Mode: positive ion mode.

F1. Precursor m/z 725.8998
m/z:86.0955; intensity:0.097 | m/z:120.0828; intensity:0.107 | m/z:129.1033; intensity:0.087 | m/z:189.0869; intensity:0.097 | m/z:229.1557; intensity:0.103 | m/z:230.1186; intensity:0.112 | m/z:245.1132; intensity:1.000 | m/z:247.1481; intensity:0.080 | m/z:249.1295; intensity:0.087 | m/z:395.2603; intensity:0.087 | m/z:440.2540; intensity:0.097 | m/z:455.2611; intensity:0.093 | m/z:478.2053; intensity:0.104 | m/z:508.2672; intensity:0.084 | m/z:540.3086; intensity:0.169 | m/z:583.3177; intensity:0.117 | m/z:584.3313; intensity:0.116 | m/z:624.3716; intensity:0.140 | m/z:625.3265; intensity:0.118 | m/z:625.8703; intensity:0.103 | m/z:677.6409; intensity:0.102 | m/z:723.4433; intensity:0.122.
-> Small ions: 129.1033 C6H13N2O+, 86.0955 C5H12N+. It comes off at 189 s.

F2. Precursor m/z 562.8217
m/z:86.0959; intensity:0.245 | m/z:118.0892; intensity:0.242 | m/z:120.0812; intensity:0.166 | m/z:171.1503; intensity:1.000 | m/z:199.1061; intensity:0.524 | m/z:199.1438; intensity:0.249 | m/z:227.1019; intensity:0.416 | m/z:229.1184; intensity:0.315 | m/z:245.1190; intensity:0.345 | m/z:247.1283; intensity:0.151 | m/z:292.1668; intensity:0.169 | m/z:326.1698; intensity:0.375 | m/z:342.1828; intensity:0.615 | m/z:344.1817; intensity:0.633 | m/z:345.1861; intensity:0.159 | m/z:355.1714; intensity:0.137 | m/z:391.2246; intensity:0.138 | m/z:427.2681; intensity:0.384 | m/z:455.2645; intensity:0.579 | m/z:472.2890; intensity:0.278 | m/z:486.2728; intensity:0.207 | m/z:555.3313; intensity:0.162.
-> Small ions: 120.0812 C8H10N+, 86.0959 C5H12N+. It comes off at 184 s.

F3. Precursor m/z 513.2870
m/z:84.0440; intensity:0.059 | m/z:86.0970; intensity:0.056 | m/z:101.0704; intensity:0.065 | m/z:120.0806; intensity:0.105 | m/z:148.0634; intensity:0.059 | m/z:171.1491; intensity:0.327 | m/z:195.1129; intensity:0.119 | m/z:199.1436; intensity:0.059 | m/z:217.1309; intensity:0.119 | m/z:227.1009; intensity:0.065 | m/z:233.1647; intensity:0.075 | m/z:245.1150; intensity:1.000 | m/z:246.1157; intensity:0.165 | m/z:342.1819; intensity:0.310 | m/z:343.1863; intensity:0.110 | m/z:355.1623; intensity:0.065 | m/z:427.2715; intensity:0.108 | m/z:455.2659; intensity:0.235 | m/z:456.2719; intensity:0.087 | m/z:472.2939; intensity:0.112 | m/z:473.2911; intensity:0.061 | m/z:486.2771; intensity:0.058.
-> Small ions: 120.0806 C8H10N+, 101.0704 C4H9N2O+, 86.0970 C5H12N+, 84.0440 C4H6NO+. It comes off at 172 s.

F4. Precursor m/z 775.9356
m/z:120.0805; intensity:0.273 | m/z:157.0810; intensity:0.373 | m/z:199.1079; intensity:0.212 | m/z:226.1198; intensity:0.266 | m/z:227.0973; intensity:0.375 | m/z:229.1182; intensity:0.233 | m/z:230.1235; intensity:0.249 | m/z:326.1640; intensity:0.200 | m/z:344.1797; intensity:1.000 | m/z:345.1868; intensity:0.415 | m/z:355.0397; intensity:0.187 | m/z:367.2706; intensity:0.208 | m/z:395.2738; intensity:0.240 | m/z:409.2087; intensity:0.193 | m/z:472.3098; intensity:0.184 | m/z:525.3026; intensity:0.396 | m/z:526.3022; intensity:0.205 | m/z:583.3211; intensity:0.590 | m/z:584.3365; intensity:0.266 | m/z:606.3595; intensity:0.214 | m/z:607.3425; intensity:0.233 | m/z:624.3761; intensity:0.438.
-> Small ions: 120.0805 C8H10N+. It comes off at 201 s.

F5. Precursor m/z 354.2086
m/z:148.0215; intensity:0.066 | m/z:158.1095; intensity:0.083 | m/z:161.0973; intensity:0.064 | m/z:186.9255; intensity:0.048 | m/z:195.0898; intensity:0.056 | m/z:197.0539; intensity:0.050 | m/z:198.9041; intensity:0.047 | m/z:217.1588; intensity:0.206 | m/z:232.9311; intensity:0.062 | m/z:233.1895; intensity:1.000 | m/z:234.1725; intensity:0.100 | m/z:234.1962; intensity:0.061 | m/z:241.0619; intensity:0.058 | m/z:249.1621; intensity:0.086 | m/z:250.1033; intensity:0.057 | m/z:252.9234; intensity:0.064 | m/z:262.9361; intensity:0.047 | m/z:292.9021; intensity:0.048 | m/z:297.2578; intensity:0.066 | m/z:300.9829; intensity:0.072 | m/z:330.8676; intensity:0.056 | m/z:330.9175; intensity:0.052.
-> Ion formula probably C22H28NO3+. This scan alone may not settle the call. Estimated probability 0.64. It comes off at 246 s.
Assigned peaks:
- 233.1895 C16H25O+
- 217.1588 C15H21O+

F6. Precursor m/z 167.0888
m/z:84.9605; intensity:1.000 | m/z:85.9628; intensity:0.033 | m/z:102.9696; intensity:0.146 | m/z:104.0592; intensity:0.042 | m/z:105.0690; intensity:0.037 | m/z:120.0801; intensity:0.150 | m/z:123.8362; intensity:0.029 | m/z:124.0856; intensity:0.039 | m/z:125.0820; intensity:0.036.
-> Ion formula probably C9H12NO2+. The selected precursor is its M+1 isotope peak. It comes off at 254 s.

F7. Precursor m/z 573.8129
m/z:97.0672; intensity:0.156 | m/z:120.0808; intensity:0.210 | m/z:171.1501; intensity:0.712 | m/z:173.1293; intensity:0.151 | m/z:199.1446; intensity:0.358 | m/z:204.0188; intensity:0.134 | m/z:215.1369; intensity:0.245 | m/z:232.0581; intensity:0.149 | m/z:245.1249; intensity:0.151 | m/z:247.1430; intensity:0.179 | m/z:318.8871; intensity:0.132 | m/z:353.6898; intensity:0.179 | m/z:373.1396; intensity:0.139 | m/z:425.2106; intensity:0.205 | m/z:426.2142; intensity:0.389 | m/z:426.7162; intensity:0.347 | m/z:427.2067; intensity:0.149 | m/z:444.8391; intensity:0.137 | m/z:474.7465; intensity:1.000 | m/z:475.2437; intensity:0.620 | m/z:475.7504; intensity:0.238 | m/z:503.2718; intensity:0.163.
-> Small ions: 171.1501 C9H19N2O+, 120.0808 C8H10N+. It comes off at 185 s.

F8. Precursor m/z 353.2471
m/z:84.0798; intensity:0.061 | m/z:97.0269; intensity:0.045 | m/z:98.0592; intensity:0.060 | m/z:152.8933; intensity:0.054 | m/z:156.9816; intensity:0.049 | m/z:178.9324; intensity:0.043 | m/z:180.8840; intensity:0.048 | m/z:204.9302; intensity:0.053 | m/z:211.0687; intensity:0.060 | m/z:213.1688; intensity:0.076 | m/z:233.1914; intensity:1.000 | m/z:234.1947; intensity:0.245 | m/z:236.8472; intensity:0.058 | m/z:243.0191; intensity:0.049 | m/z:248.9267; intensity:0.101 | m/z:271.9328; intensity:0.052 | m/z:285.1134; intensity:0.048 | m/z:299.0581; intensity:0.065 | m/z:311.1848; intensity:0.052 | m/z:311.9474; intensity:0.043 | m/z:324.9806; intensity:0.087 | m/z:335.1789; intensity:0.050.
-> Ion formula probably C24H33O2+. This scan alone may not settle the call. Estimated probability 0.83. It comes off at 245 s.
Assigned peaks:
- 233.1914 C16H25O+
Candidates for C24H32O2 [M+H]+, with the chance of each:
- Quinbolone, CC12C=CC(=O)C=C1CCC1C2CCC2(C)C(OC3=CCCC3)CCC12: 18%
- none of these: 82%

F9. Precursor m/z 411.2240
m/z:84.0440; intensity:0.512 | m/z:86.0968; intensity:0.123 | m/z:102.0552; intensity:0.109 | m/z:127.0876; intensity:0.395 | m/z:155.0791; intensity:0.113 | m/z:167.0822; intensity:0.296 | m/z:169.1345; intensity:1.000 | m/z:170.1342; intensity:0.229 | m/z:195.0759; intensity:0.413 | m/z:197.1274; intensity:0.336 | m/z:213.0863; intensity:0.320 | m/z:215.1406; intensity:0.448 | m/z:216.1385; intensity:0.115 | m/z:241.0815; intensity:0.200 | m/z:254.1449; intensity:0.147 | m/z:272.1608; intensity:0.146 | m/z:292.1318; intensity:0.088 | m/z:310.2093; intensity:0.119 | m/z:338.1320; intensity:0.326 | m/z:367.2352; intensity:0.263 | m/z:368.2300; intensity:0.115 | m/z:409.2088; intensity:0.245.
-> Ion formula probably C19H31N4O6+. This scan alone may not settle the call. Estimated probability 0.77. It comes off at 175 s.
Assigned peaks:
- 367.2352 C18H31N4O4+ (CO2 lost)
- 272.1608 C12H22N3O4+
- 241.0815 C10H13N2O5+
- 216.1385 C14H18NO+
- 215.1406 C13H17N3+•
- 213.0863 C9H13N2O4+
- 197.1274 C10H17N2O2+
- 195.0759 C9H11N2O3+
- 169.1345 C9H17N2O+
- 167.0822 C8H11N2O2+
- 127.0876 C6H11N2O+
- 102.0552 C4H8NO2+
- 86.0968 C5H12N+
- 84.0440 C4H6NO+

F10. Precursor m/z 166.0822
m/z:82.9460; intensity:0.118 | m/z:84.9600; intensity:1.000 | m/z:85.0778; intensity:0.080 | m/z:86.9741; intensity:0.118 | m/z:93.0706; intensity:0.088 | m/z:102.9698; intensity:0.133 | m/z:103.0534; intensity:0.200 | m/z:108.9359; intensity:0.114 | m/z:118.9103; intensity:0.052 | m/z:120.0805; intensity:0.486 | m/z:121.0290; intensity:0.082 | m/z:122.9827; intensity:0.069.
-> Small ions: 93.0706 C7H9+. It comes off at 250 s.

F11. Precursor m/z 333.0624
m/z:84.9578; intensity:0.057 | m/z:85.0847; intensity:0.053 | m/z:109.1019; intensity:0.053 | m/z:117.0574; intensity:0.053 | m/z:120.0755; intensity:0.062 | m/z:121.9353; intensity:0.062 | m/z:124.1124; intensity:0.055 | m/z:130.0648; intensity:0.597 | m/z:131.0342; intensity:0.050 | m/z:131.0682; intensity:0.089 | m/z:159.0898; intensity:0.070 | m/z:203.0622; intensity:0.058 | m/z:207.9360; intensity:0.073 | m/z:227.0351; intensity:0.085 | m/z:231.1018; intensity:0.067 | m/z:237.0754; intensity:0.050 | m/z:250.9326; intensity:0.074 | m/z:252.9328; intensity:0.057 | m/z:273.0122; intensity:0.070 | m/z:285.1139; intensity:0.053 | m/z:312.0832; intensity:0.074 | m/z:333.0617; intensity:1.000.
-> Small ions: 130.0648 C9H8N+, 124.1124 C8H14N+, 109.1019 C8H13+. It comes off at 204 s.

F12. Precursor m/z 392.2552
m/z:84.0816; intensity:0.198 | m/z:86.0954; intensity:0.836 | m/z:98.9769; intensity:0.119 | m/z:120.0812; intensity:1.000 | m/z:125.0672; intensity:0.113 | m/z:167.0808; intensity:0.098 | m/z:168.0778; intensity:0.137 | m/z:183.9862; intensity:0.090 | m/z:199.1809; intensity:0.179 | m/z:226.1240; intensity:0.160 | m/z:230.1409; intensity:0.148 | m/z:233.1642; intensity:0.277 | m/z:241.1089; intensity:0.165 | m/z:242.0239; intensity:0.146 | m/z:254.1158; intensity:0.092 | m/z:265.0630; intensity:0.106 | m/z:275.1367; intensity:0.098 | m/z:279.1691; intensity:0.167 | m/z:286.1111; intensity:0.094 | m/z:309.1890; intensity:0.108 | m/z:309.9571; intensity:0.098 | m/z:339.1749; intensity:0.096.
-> Ion C21H34N3O4+, likely [M+H]+ of C21H33N3O4; structure open. Estimated probability 0.80. It comes off at 172 s.
Assigned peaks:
- 279.1691 C15H23N2O3+
- 233.1642 C14H21N2O+
- 230.1409 C14H18N2O+•
- 199.1809 C11H23N2O+
- 167.0808 C8H11N2O2+
- 120.0812 C8H10N+
- 84.0816 C5H10N+
Candidates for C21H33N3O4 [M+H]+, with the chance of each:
- Leu-Phe-Leu, CC(C)CC(N)C(=O)NC(Cc1ccccc1)C(=O)NC(CC(C)C)C(=O)O: 10%
- Leu-Leu-Phe, CC(C)CC(N)C(=O)NC(CC(C)C)C(=O)NC(Cc1ccccc1)C(=O)O: 9%
- Leu-Phe-Ile, CCC(C)C(NC(=O)C(Cc1ccccc1)NC(=O)C(N)CC(C)C)C(=O)O: 6%
- Ile-Phe-Leu, CCC(C)C(N)C(=O)NC(Cc1ccccc1)C(=O)NC(CC(C)C)C(=O)O: 5%
- Ile-Phe-Ile, CCC(C)C(N)C(=O)NC(Cc1ccccc1)C(=O)NC(C(=O)O)C(C)CC: 5%
- none of these: 65%

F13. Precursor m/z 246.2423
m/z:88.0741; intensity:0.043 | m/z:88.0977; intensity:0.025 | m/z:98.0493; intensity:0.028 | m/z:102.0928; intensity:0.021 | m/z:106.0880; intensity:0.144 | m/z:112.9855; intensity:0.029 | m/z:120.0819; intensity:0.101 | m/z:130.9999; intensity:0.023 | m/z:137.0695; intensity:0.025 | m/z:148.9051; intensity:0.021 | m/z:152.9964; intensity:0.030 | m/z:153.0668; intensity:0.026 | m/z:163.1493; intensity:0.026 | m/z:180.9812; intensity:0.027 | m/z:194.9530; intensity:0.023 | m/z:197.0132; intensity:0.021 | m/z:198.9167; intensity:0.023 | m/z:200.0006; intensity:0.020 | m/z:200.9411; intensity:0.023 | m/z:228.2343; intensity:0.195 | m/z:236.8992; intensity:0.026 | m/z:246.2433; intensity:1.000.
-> Ion formula probably C14H32NO2+. It comes off at 217 s.

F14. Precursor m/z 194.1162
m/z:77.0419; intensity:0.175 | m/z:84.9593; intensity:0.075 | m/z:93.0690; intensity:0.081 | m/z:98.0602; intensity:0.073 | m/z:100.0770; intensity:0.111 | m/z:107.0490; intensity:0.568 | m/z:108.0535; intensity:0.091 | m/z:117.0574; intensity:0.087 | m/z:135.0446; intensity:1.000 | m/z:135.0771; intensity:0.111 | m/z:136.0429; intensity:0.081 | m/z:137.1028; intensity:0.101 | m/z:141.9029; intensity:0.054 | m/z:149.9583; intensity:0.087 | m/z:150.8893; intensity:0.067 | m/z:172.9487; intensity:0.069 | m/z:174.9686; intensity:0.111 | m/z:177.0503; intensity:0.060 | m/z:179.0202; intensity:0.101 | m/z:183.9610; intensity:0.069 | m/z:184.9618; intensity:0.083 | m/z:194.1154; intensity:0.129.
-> Composition C11H16NO2+; not identified further. This scan alone may not settle the call. Estimated probability 0.95. It comes off at 235 s.
Assigned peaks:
- 194.1154 C11H16NO2+ (precursor)
- 135.0446 C8H7O2+ (C3H9N lost)
- 107.0490 C7H7O+ (C4H9NO lost)
- 98.0602 C5H8NO+ (C6H8O lost)
- 93.0690 C7H9+
Candidates, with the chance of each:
- (4-carboxyphenyl)methyl-trimethylazanium, C[N+](C)(C)Cc1ccc(C(=O)O)cc1 as [M]+: 13%
- 2-phenyl-2-(trimethylazaniumyl)acetate, C[N+](C)(C)C(C(=O)[O-])c1ccccc1 as [M+H]+: 3%
- C[N+](C)(C)CC(=O)c1ccc(O)cc1 as [M]+ (in silico): 3%
- none of these: 81%

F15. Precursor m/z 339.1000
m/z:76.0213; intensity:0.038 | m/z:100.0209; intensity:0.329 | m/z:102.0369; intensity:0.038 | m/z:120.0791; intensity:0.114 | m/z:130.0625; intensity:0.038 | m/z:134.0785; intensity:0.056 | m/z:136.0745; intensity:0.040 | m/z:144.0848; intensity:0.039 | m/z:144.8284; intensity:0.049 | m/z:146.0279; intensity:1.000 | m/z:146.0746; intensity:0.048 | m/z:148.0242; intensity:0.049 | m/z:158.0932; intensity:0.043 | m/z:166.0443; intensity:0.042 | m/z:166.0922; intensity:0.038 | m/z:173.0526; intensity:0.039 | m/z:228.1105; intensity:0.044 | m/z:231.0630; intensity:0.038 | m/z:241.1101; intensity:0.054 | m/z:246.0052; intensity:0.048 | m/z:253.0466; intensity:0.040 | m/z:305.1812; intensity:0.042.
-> Ion C15H19N2O5S+, likely [M+H]+ of C15H18N2O5S; structure open. This scan alone may not settle the call. Estimated probability 0.78. It comes off at 176 s.
Assigned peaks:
- 148.0242 C4H6NO5+
- 146.0279 C5H8NO2S+
- 100.0209 C4H6NS+

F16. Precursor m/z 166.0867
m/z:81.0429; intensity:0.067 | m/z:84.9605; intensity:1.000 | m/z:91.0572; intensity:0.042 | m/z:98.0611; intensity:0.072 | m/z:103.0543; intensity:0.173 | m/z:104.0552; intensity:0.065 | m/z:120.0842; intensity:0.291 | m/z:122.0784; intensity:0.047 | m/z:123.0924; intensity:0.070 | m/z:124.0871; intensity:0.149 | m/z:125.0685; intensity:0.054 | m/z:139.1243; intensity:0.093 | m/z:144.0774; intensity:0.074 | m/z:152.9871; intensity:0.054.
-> Composition C9H12NO2+; not identified further. This scan alone may not settle the call. Much of the strong signal is not assigned to this ion. It comes off at 262 s.

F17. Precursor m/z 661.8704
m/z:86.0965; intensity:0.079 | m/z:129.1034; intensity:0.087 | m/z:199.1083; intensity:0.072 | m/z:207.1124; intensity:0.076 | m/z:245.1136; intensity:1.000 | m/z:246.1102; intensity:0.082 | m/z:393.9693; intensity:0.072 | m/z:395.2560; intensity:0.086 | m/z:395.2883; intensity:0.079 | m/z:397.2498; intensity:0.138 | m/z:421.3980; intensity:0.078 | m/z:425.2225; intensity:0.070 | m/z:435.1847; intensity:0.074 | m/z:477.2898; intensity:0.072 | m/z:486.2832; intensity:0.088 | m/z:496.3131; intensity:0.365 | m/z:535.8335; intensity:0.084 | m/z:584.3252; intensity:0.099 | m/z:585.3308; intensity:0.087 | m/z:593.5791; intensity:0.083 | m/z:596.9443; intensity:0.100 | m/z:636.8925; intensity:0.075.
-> Small ions: 86.0965 C5H12N+. It comes off at 192 s.

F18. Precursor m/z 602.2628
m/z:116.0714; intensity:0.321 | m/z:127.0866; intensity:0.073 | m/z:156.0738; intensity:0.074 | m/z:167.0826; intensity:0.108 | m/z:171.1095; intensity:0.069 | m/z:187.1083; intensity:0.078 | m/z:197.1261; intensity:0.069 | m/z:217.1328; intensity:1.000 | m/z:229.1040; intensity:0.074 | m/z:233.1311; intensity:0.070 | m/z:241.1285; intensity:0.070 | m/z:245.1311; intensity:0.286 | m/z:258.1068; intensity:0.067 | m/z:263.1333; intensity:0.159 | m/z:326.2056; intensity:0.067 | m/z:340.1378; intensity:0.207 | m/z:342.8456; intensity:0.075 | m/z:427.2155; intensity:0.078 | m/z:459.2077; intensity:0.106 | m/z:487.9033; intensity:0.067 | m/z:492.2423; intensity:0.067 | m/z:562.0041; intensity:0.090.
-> Ion C29H40N5O7S+, likely [M+H]+ of C29H39N5O7S; structure open. This scan alone may not settle the call. Estimated probability 0.84. It comes off at 190 s.
Assigned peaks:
- 263.1333 C13H19N4S+
- 258.1068 C14H16N3S+
- 233.1311 C10H21N2O2S+
- 217.1328 C13H17N2O+
- 187.1083 C8H15N2O3+
- 127.0866 C6H11N2O+
- 116.0714 C5H10NO2+
Candidates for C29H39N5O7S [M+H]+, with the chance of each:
- CSCCC(NC(=O)C1CCC(=O)N1)C(=O)N1CCCC1C(=O)NC(Cc1ccccc1)C(=O)N1CCCC1C(=O)O (in silico): 18%
- none of these: 82%

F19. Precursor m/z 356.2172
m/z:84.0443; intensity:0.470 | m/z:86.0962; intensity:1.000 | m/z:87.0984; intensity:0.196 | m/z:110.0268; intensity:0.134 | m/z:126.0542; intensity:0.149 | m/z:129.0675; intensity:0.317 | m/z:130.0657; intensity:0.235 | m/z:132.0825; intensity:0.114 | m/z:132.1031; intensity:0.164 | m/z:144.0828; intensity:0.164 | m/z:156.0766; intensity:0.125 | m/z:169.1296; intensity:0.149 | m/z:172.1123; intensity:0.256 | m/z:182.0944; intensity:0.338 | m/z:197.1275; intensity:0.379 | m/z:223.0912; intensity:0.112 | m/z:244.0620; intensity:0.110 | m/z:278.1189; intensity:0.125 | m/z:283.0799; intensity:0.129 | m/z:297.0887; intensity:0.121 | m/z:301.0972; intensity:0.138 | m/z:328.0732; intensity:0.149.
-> Ion formula probably C17H30N3O5+. Estimated probability 0.53. It comes off at 177 s.
Assigned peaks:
- 197.1275 C10H17N2O2+
- 182.0944 C10H14O3+•
- 172.1123 C12H14N+
- 156.0766 C6H10N3O2+
- 130.0657 C9H8N+
- 126.0542 C6H8NO2+
- 86.0962 C5H12N+
- 84.0443 C4H6NO+

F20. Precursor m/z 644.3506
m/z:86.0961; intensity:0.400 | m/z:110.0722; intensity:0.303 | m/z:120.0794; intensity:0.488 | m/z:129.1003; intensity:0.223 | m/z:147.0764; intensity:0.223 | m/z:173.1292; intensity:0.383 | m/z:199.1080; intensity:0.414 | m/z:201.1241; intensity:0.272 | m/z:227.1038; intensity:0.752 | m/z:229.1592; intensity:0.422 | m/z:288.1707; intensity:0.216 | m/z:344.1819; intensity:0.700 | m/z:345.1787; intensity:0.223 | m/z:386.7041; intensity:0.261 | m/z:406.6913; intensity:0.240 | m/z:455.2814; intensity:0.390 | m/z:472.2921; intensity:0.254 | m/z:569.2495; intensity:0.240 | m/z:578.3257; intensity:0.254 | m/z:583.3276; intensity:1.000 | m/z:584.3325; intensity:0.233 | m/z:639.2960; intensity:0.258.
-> Small ions: 147.0764 C5H11N2O3+, 86.0961 C5H12N+. It comes off at 180 s.

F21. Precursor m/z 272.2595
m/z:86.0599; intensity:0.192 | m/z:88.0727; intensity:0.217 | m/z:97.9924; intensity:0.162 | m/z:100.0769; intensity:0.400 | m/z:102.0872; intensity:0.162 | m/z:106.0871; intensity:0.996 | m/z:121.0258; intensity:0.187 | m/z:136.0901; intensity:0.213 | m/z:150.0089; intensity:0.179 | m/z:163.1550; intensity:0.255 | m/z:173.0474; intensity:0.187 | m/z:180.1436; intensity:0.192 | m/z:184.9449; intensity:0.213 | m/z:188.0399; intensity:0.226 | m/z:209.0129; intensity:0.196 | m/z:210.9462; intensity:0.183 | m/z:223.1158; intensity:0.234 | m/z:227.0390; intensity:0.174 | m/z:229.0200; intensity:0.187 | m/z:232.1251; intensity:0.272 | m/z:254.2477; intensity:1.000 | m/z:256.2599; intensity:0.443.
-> Ion formula probably C16H34NO2+. Much of the strong signal is not assigned to this ion. It comes off at 270 s.

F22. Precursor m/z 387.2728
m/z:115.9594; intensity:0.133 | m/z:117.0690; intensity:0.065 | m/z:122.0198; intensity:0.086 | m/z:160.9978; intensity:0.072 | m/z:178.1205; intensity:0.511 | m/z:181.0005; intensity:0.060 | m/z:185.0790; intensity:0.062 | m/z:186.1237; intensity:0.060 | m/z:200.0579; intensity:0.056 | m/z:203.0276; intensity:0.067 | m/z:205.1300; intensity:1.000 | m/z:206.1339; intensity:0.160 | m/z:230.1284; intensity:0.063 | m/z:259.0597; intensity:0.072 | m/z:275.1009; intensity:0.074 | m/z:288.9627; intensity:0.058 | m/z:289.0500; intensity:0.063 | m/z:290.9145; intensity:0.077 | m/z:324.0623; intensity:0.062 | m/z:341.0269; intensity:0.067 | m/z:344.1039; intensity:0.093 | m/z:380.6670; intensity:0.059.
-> Composition C20H36N4NaO2+; not identified further. This scan alone may not settle the call. Estimated probability 0.96. It comes off at 204 s.
Assigned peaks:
- 205.1300 C10H18N2NaO+
- 186.1237 C8H16N3O2+
- 185.0790 C8H10N4Na+
- 178.1205 C9H17NNaO+
- 117.0690 C9H9+

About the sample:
Source: Propionibacterium acidifaciens
Acquired on: maXis
Sample: time: 72 h anaerobic incubation; extract: methanol; strain: Propionibacterium acidifaciens F0233; method: polar C18 reverse phase, positive ESI, maXis Q-ToF; material: bacterial culture; medium: reinforced clostridial medium with bile salts
Title: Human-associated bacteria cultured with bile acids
